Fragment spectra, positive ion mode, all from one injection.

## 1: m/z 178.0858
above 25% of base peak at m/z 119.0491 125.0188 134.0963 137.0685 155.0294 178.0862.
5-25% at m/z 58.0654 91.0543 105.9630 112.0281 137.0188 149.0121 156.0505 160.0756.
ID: C10H12NO2+; most likely C10H11NO2 as [M+H]+. No structure assigned. RT = 2.8 min

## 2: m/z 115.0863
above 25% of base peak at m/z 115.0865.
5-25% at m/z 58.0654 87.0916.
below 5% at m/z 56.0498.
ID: C5H11N2O+; most likely C5H10N2O as [M+H]+. No structure assigned. RT = 2.8 min.
Possible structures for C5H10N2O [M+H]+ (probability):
  1,3-Dimethyl-2-imidazolidinone, CN1CCN(C)C1=O 34%
  1-methylpiperazin-2-one, CN1CCNCC1=O 7%
  none of these 59%
Peak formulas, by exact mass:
  56.0498 = C3H6N+
  58.0654 = C3H8N+
  87.0916 = C4H11N2+
  115.0865 = C5H11N2O+ (precursor)

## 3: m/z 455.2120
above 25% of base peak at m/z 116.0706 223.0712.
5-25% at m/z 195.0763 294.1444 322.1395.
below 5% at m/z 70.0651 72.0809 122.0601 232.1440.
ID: Tentative composition C20H31N4O8+. This ion alone may not settle the call. RT = 2.7 min.
Peak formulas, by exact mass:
  116.0706 = C5H10NO2+
  195.0763 = C9H11N2O3+
  223.0712 = C10H11N2O4+
  294.1444 = C14H20N3O4+
  322.1395 = C15H20N3O5+

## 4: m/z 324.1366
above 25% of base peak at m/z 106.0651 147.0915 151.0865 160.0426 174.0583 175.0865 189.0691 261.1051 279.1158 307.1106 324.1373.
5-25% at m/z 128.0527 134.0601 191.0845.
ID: Likely CC1(C)SC(CNC(=O)C(N)c2ccccc2)NC1C(=O)O (C15H21N3O3S, [M+H]+). Class: Carboxylic acids and derivatives. RT = 2.7 min.
Possible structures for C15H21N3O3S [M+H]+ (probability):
  CC1(C)SC(CNC(=O)C(N)c2ccccc2)NC1C(=O)O 71%
  none of these 29%
Peak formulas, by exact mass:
  106.0651 = C7H8N+
  128.0527 = C6H10NS+
  134.0601 = C8H8NO+
  147.0915 = C9H11N2+
  151.0865 = C8H11N2O+
  160.0426 = C6H10NO2S+
  174.0583 = C7H12NO2S+
  175.0865 = C10H11N2O+
  189.0691 = C7H13N2O2S+
  191.0845 = C7H15N2O2S+
  261.1051 = C14H17N2OS+
  279.1158 = C14H19N2O2S+
  307.1106 = C15H19N2O3S+
  324.1373 = C15H22N3O3S+ (precursor)

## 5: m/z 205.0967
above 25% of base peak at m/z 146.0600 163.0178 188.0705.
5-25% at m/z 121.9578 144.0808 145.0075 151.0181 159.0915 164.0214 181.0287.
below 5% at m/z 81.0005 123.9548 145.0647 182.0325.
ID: C11H13N2O2+; most likely C11H12N2O2 as [M+H]+. No structure assigned. RT = 2.7 min.
Possible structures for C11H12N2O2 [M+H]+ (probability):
  Tryptophan, NC(Cc1c[nH]c2ccccc12)C(=O)O 28%
  2-(1H-indol-3-ylmethylamino)acetic acid, O=C(O)CNCc1c[nH]c2ccccc12 13%
  none of these 59%
Peak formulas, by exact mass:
  144.0808 = C10H10N+
  146.0600 = C9H8NO+
  159.0915 = C10H11N2+
  188.0705 = C11H10NO2+

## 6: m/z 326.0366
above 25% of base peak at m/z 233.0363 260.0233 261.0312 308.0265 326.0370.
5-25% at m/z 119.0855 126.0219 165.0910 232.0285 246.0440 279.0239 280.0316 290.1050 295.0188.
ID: Likely Urothion, CSc1c(C(O)CO)sc2nc3nc(N)[nH]c(=O)c3nc12 (C11H11N5O3S2, [M+H]+). Class: Pteridines and derivatives. RT = 2.6 min.
Possible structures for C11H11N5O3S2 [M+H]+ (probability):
  Urothion, CSc1c(C(O)CO)sc2nc3nc(N)[nH]c(=O)c3nc12 76%
  none of these 24%
Peak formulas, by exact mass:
  232.0285 = C9H6N5OS+
  233.0363 = C9H7N5OS+•
  246.0440 = C10H8N5OS+
  260.0233 = C10H6N5O2S+
  261.0312 = C10H7N5O2S+•
  279.0239 = C10H9N5OS2+•
  280.0316 = C10H10N5OS2+
  295.0188 = C10H9N5O2S2+•
  308.0265 = C11H10N5O2S2+
  326.0370 = C11H12N5O3S2+ (precursor)

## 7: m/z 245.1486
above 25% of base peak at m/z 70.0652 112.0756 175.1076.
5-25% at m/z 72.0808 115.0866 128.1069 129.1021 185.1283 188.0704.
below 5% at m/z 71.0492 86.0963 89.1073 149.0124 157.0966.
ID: Likely CCCC(=O)NCCCC(NC(C)=O)C(=O)O or a close isomer (C11H20N2O4, [M+H]+). Class: Carboxylic acids and derivatives. RT = 2.7 min.
Possible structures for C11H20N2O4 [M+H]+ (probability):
  CCCC(=O)NCCCC(NC(C)=O)C(=O)O 24%
  CCCC(=O)NC(CCCNC(C)=O)C(=O)O (in silico) 7%
  none of these 69%
Peak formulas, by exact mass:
  70.0652 = C4H8N+
  72.0808 = C4H10N+
  89.1073 = C4H13N2+
  112.0756 = C6H10NO+
  115.0866 = C5H11N2O+
  128.1069 = C7H14NO+
  129.1021 = C6H13N2O+
  175.1076 = C7H15N2O3+
  185.1283 = C9H17N2O2+

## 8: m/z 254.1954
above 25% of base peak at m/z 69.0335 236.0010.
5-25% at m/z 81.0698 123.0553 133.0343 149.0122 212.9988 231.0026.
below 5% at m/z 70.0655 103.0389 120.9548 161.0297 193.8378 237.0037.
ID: Small ions: 81.0698 C6H9+. No confident formula. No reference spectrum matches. RT = 2.8 min

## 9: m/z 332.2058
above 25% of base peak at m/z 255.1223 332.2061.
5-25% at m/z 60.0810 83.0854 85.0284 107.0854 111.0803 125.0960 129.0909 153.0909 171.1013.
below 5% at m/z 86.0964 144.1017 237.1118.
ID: Tentatively the lipid CAR 9:1;O2 (C16H29NO6, [M+H]+). RT = 2.6 min.
Peak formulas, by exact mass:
  60.0810 = C3H10N+
  83.0854 = C6H11+
  85.0284 = C4H5O2+
  86.0964 = C5H12N+
  107.0854 = C8H11+
  111.0803 = C7H11O+
  125.0960 = C8H13O+
  129.0909 = C7H13O2+
  144.1017 = C7H14NO2+
  153.0909 = C9H13O2+
  171.1013 = C9H15O3+
  237.1118 = C13H17O4+
  255.1223 = C13H19O5+
  332.2061 = C16H30NO6+ (precursor)

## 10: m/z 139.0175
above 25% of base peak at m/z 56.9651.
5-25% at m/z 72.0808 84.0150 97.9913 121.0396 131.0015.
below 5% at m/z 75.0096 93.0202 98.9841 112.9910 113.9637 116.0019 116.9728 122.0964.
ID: Reads as calcium adduct ion (CaC4H7N2O+). RT = 2.7 min

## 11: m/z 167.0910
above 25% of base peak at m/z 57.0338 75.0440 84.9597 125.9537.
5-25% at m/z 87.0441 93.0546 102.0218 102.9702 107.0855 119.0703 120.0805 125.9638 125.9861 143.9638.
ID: C6H15O5+; most likely C6H14O5 as [M+H]+. No structure assigned. Some main peaks are unassigned, so the spectrum may be mixed. RT = 2.8 min

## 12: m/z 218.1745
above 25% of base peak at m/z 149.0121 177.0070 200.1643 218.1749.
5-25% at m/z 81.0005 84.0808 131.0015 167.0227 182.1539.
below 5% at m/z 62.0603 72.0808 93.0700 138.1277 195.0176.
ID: Ion formula C11H24NO3+; adduct and structure open. RT = 2.9 min

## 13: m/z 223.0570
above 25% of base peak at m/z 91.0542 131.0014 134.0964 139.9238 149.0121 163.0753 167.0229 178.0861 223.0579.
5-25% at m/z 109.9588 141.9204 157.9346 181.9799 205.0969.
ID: Tentative composition C9H12NaO5+. This ion alone may not settle the call. Some main peaks are unassigned, so the spectrum may be mixed. RT = 2.8 min

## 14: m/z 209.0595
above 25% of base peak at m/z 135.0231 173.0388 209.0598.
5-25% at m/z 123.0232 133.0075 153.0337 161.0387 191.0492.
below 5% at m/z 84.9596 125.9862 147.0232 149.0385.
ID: Tentative composition C14H9O2+. This scan alone may not settle the call. RT = 2.8 min

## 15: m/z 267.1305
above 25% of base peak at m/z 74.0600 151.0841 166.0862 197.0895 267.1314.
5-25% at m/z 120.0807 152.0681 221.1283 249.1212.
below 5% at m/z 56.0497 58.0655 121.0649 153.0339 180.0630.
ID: Likely CCCC(=O)NCCCC(NC(C)=O)C(=O)O or a close isomer (C11H20N2O4, [M+Na]+). This ion alone may not settle the call. RT = 2.7 min.
Peak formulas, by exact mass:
  56.0497 = C3H6N+
  58.0655 = C3H8N+
  74.0600 = C3H8NO+
  120.0807 = C8H10N+
  121.0649 = C8H9O+
  151.0841 = C6H12N2NaO+
  152.0681 = C6H11NNaO2+
  166.0862 = C9H12NO2+
  180.0630 = C7H11NNaO3+
  197.0895 = C7H14N2NaO3+
  249.1212 = C11H18N2NaO3+
  267.1314 = C11H20N2NaO4+ (precursor)

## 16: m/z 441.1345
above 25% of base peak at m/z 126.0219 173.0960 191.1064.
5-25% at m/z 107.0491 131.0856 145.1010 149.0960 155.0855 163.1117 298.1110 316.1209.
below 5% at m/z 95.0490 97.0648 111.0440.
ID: Small ions: 163.1117 C11H15O+, 155.0855 C12H11+, 149.0960 C10H13O+, 145.1010 C11H13+, 131.0856 C10H11+, 107.0491 C7H7O+. Candidate ion formulas, none certain: C16H29N2O8S2+ 0.13. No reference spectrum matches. RT = 2.8 min

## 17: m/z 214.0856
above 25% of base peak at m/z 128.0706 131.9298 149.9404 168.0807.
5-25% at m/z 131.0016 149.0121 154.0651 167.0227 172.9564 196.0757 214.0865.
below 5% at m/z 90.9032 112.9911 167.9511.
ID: Ion formula C13H12NO2+; adduct and structure open. This scan alone may not settle the call. Some main peaks are unassigned, so the spectrum may be mixed. RT = 2.7 min

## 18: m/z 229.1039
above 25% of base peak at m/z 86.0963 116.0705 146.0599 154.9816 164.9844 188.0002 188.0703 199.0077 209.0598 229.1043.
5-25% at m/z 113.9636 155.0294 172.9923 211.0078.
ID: No confident formula. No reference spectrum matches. RT = 2.7 min

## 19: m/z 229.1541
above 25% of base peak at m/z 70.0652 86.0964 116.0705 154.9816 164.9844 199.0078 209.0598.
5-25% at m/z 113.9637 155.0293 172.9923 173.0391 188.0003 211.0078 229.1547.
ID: C11H21N2O3+; most likely C11H20N2O3 as [M+H]+. No structure assigned. Some main peaks are unassigned, so the spectrum may be mixed. RT = 2.6 min

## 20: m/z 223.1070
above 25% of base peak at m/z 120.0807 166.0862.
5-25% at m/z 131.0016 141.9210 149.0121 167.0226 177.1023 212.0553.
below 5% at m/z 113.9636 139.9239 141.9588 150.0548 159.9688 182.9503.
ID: Likely Glycyl-phenylalanine, NCC(=O)NC(Cc1ccccc1)C(=O)O or a close isomer (C11H14N2O3, [M+H]+). Class: Carboxylic acids and derivatives. This scan alone may not settle the call. RT = 2.6 min.
Possible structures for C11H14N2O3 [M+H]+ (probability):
  Glycyl-phenylalanine, NCC(=O)NC(Cc1ccccc1)C(=O)O 82%
  none of these 18%
Peak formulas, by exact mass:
  120.0807 = C8H10N+
  166.0862 = C9H12NO2+
  177.1023 = C10H13N2O+

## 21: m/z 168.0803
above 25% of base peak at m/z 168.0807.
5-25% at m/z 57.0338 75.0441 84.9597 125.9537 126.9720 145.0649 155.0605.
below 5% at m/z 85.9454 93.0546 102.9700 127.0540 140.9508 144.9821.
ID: Small ions: 127.0540 C10H7+, 93.0546 C3H9O3+, 75.0441 C3H7O2+. No confident formula. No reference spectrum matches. RT = 2.9 min

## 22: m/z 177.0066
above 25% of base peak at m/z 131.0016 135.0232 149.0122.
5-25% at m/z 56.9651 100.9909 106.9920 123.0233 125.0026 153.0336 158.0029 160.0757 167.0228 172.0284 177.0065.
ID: Reads as calcium adduct ion (CaC5H8NO2Na+). RT = 2.7 min

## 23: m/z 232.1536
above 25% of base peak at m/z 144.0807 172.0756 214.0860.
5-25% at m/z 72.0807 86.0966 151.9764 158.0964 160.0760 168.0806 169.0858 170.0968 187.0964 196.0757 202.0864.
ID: Tentative composition C11H22NO4+. This scan alone may not settle the call. RT = 2.7 min

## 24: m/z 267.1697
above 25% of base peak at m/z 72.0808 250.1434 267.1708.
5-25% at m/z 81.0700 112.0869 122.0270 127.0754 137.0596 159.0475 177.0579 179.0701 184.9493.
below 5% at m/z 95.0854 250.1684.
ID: Likely COc1cc(CCC(=O)NCCCCN)ccc1O (C14H22N2O3, [M+H]+). Class: Phenols. RT = 2.6 min.
Possible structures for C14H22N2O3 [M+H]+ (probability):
  COc1cc(CCC(=O)NCCCCN)ccc1O 72%
  none of these 28%
Peak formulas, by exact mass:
  72.0808 = C4H10N+
  81.0700 = C6H9+
  95.0854 = C7H11+
  127.0754 = C7H11O2+
  137.0596 = C8H9O2+
  179.0701 = C10H11O3+
  250.1434 = C14H20NO3+
  267.1708 = C14H23N2O3+ (precursor)

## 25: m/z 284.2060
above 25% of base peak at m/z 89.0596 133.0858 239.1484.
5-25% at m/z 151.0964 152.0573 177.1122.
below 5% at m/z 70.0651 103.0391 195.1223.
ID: [M+NH4]+ of C12H26O6; best candidate, uncertain: 3,6,9,12,15-Pentaoxaheptadecan-1-ol, CCOCCOCCOCCOCCOCCO. RT = 2.6 min.
Possible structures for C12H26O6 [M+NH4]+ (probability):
  3,6,9,12,15-Pentaoxaheptadecan-1-ol, CCOCCOCCOCCOCCOCCO 54%
  none of these 46%
Peak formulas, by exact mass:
  89.0596 = C4H9O2+
  133.0858 = C6H13O3+
  151.0964 = C6H15O4+
  239.1484 = C10H23O6+

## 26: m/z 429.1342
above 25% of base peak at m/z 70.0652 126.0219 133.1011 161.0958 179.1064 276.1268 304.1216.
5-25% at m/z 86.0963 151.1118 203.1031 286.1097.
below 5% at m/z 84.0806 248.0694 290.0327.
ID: Small ions: 151.1118 C10H15O+, 133.1011 C10H13+, 86.0963 C5H12N+, 70.0652 C4H8N+. Candidate ion formulas, none certain: C15H29N2O8S2+ 0.11. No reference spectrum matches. RT = 2.7 min

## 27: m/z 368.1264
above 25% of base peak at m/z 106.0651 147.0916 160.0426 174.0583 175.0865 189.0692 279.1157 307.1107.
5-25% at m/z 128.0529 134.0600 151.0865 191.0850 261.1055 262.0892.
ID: Tentatively CC1(C)SC(C(NC(=O)C(N)c2ccccc2)C(=O)O)NC1C(=O)O or a related isomer (C16H21N3O5S, [M+H]+). Class: Carboxylic acids and derivatives. RT = 2.7 min.
Possible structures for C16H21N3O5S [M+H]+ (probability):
  CC1(C)SC(C(NC(=O)C(N)c2ccccc2)C(=O)O)NC1C(=O)O 60%
  none of these 40%
Peak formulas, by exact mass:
  106.0651 = C7H8N+
  128.0529 = C6H10NS+
  134.0600 = C8H8NO+
  147.0916 = C9H11N2+
  151.0865 = C8H11N2O+
  160.0426 = C6H10NO2S+
  174.0583 = C7H12NO2S+
  175.0865 = C10H11N2O+
  261.1055 = C14H17N2OS+
  262.0892 = C14H16NO2S+
  279.1157 = C14H19N2O2S+
  307.1107 = C15H19N2O3S+

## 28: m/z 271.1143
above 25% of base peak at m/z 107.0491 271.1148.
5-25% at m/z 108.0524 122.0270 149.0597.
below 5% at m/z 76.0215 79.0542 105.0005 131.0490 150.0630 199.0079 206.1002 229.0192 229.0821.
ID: C11H20NaO6+; most likely C11H20O6 as [M+Na]+. No structure assigned. This scan alone may not settle the call. RT = 2.8 min.
Peak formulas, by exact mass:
  107.0491 = C7H7O+
  149.0597 = C9H9O2+
  271.1148 = C11H20NaO6+ (precursor)

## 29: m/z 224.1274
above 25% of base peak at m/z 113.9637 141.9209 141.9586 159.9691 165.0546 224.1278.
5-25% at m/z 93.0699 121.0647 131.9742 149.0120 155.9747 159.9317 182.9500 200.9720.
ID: Tentative composition C12H18NO3+. This scan alone may not settle the call. Some main peaks are unassigned, so the spectrum may be mixed. RT = 2.8 min

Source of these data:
Organism or sample type: Panthera leo
Instrument: Q Exactive
Material: feces
Extract: 50% methanol
Method: LC-MS/MS, Q Exactive, DDA
Data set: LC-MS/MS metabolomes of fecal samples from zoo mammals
